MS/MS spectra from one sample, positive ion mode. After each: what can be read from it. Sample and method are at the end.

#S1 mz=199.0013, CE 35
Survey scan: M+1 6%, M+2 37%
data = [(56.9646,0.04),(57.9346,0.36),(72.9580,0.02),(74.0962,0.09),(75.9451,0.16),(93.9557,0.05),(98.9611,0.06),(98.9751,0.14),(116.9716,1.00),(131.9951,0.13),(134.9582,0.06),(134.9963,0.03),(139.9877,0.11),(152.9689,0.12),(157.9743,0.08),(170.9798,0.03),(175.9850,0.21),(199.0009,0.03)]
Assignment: Likely inorganic or metal-containing ion. Estimated probability 0.80. RT 784 s.

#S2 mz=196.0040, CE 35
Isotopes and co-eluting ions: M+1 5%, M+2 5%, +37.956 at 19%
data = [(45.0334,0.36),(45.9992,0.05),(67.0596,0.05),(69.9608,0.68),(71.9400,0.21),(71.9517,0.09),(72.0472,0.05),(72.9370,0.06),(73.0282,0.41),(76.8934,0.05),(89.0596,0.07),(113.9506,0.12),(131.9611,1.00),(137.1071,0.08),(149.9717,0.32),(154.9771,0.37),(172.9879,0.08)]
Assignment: Likely inorganic or metal-containing ion. Estimated probability 0.80. RT 785 s.

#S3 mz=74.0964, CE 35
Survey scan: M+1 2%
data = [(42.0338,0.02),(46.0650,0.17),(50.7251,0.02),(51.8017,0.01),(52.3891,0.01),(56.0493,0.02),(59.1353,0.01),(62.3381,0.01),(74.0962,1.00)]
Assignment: The ion is C4H12N+. Class: Organonitrogen compounds. Possibly formed in the source. Estimated probability 1.00. RT 786 s.
Assigned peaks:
  46.0650 = C2H8N+ loss of C2H4
  74.0962 = C4H12N+ (precursor)

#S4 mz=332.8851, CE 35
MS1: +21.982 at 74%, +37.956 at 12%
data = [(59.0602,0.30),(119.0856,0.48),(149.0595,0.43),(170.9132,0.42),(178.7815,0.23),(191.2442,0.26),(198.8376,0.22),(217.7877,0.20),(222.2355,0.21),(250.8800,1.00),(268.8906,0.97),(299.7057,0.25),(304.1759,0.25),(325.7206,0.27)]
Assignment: Likely inorganic or metal-containing ion. A better scan would help confirm this. Estimated probability 0.78. RT 790 s.

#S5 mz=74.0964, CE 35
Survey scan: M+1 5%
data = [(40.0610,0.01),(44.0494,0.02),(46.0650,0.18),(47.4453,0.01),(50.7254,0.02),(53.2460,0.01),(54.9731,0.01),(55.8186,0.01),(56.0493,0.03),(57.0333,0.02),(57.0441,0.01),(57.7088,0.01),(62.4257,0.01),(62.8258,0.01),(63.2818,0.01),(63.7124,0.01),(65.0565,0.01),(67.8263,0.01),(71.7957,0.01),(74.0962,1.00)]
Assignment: The ion is C4H12N+. Class: Organonitrogen compounds. Possibly formed in the source. Estimated probability 1.00. RT 791 s.
Assigned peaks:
  44.0494 = C2H6N+ loss of C2H6
  46.0650 = C2H8N+ loss of C2H4
  74.0962 = C4H12N+ (precursor)

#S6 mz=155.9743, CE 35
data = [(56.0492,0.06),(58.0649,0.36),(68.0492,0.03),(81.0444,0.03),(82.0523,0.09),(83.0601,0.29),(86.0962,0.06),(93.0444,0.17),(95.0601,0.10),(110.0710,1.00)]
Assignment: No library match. Formula: undetermined. The spectrum may be mixed. RT 793 s.

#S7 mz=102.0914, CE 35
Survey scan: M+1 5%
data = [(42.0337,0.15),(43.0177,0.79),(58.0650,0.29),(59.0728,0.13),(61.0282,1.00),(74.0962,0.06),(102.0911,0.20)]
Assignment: The ion is C5H12NO+. Estimated probability 1.00. RT 794 s.
Ranked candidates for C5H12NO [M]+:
  acetyl(trimethyl)azanium, CC(=O)[N+](C)(C)C 0.18
  Glycine betaine aldehyde, C[N+](C)(C)CC=O 0.14
  other 0.68
Assigned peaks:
  42.0337 = C2H4N+ loss of C3H8O
  43.0177 = C2H3O+ loss of C3H9N
  58.0650 = C3H8N+ loss of C2H4O
  74.0962 = C4H12N+ loss of CO
  102.0911 = C5H12NO+ (precursor)

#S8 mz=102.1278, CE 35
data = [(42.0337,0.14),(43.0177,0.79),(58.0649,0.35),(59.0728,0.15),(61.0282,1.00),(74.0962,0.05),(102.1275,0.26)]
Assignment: The ion is C6H16N+. Some main peaks are unassigned, so the spectrum may be mixed. The spectrum may be mixed. RT 795 s.

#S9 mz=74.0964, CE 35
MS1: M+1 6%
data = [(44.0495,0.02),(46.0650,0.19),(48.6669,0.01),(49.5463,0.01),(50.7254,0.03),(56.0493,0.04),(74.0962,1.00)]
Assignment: The ion is C4H12N+. Possibly formed in the source. Estimated probability 1.00. RT 796 s.
Assigned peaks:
  44.0495 = C2H6N+ loss of C2H6
  46.0650 = C2H8N+ loss of C2H4
  74.0962 = C4H12N+ (precursor)

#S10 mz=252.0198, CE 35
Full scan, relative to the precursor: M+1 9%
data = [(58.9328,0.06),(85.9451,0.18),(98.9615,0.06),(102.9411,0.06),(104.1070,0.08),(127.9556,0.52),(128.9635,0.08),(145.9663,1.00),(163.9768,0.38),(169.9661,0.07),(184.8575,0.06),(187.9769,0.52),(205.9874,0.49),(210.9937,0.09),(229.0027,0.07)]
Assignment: Likely inorganic or metal-containing ion. Estimated probability 0.80. RT 800 s.

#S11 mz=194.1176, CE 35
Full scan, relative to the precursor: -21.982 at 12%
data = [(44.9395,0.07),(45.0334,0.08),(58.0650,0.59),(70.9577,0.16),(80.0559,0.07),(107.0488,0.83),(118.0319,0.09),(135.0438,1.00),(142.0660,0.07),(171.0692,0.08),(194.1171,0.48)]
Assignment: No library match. Formula: undetermined. Mass differences fit C3H9N to 135.0438. Fragments with one fitting formula: 107.0488 C7H7O+, 58.0650 C3H8N+, 45.0334 C2H5O+. RT 800 s.

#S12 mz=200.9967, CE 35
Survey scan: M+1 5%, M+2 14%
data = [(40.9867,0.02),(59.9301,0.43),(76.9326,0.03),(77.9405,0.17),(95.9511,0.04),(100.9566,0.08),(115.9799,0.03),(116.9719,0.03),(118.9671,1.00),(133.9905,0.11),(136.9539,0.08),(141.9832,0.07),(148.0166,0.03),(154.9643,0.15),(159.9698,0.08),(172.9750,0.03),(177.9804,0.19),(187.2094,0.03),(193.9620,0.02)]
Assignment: Likely inorganic or metal-containing ion. Estimated probability 0.80. RT 800 s.

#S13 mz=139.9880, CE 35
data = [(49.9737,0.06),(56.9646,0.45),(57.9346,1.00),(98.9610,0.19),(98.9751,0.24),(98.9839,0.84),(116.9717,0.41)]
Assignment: Likely inorganic or metal-containing ion. Estimated probability 0.80. The spectrum may be mixed. RT 800 s.

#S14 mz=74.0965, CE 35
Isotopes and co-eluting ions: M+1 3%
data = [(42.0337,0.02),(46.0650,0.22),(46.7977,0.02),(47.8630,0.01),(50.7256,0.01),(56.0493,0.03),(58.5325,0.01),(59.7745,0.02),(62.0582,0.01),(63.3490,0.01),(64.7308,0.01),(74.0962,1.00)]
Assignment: The ion is C4H12N+. Class: Organonitrogen compounds. Possibly formed in the source. Estimated probability 1.00. RT 801 s.
Assigned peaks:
  46.0650 = C2H8N+ loss of C2H4
  74.0962 = C4H12N+ (precursor)

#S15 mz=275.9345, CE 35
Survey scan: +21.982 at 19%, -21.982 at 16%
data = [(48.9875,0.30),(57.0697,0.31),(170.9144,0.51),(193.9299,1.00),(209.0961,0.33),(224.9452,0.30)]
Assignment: Likely inorganic or metal-containing ion. Estimated probability 0.80. RT 801 s.

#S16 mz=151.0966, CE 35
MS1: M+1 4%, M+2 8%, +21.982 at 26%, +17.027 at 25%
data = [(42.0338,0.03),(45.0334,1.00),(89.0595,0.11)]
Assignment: [M+H]+ of C6H14O4; best candidate, uncertain: Triethylene glycol, OCCOCCOCCO. Class: Organooxygen compounds. Estimated probability 0.56. RT 802 s.
Ranked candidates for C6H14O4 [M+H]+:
  Triethylene glycol, OCCOCCOCCO 0.56
  other 0.44
Assigned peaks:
  45.0334 = C2H5O+
  89.0595 = C4H9O2+ loss of C2H6O2

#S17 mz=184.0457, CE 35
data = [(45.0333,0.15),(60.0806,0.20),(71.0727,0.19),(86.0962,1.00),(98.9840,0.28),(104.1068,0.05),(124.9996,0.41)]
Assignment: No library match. Formula: undetermined. The spectrum may be mixed. RT 804 s.

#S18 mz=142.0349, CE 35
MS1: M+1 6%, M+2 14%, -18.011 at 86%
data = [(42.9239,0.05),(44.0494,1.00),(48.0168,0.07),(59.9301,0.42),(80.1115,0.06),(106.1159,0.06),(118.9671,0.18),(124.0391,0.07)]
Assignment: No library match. Formula: undetermined. RT 804 s.

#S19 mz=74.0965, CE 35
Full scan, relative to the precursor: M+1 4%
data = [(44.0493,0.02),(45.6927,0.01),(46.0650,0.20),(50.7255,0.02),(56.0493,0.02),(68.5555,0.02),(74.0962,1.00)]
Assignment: The ion is C4H12N+. Possibly formed in the source. Estimated probability 1.00. RT 805 s.
Assigned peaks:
  44.0493 = C2H6N+ loss of C2H6
  46.0650 = C2H8N+ loss of C2H4
  74.0962 = C4H12N+ (precursor)

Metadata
Organism: Homo sapiens
Instrument: Thermo Orbitrap Fusion Lumos Tribrid
Study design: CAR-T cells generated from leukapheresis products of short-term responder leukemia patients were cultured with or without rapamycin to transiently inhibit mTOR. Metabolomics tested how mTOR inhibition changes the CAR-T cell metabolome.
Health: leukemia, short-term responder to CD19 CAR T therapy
Method: HILIC positive mode
Material: CAR-T cells
Treatment: untreated control
Sample: outcome: Short term responders
Data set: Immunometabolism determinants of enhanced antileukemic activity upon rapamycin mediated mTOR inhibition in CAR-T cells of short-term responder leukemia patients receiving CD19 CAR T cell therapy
